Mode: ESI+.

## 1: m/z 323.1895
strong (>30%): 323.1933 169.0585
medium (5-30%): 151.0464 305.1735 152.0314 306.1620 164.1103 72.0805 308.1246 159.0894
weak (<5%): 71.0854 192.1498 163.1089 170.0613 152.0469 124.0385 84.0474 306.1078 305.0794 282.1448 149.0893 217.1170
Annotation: Neutral losses: NH3 to 306.1620. Small ions: 72.0805 C4H10N+, 71.0854 C5H11+. Formula: undetermined. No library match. Retention time: 1.7 min.

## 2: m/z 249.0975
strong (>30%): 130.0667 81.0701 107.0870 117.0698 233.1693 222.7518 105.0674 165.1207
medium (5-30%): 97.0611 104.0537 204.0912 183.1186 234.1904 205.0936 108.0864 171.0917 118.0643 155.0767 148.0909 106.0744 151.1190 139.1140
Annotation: Small ions: 117.0698 C9H9+, 81.0701 C6H9+. Formula: undetermined. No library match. Retention time: 1.9 min.

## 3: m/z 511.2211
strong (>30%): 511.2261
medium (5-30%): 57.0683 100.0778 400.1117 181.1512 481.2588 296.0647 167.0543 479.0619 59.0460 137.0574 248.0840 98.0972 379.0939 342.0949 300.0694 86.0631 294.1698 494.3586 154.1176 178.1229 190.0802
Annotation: Small ions: 98.0972 C6H12N+, 57.0683 C4H9+. Formula: undetermined. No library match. Retention time: 2.0 min.

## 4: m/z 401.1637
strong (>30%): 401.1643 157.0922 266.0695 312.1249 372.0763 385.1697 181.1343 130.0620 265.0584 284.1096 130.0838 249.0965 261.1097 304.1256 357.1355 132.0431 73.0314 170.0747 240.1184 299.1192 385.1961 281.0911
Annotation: Ranked ion formulas (unconfirmed): C20H25N4O3S+ (86% of fragment height). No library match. Retention time: 1.5 min.

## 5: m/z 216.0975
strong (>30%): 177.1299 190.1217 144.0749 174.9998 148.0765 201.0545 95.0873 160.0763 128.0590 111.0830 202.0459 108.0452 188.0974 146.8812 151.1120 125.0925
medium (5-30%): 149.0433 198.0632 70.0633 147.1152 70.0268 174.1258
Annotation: Small ions: 144.0749 C5H10N3O2+, 70.0633 C4H8N+. Formula: undetermined. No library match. Retention time: 1.7 min.

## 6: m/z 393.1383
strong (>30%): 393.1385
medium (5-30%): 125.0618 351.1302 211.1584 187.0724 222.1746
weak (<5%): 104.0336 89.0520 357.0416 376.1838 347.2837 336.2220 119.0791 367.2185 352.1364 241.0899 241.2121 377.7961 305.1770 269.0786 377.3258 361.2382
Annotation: Neutral losses: C2H2O to 351.1302. Small ions: 104.0336 C3H6NO3+. Formula: undetermined. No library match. Retention time: 2.0 min.

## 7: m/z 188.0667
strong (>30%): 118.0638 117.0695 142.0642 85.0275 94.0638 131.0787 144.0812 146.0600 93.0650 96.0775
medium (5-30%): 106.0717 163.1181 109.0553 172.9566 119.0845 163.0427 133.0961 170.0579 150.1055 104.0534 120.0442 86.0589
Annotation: Small ions: 86.0589 C4H8NO+. Formula: undetermined. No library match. Retention time: 1.6 min.

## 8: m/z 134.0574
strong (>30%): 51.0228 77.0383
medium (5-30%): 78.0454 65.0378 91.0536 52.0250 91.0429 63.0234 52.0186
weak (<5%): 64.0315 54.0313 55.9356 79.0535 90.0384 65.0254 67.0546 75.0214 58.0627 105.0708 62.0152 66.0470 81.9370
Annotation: Small ions: 52.0186 C3H2N+. Formula: undetermined. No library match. Retention time: 1.5 min.

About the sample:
Organism: Antarctic bacteria
Instrument: Agilent QTOF
Study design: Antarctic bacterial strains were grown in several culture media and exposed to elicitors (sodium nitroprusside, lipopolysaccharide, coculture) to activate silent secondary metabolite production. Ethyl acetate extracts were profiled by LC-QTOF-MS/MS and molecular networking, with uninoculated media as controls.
Medium: YEME
Treatment: sodium nitroprusside (SNP)
Title: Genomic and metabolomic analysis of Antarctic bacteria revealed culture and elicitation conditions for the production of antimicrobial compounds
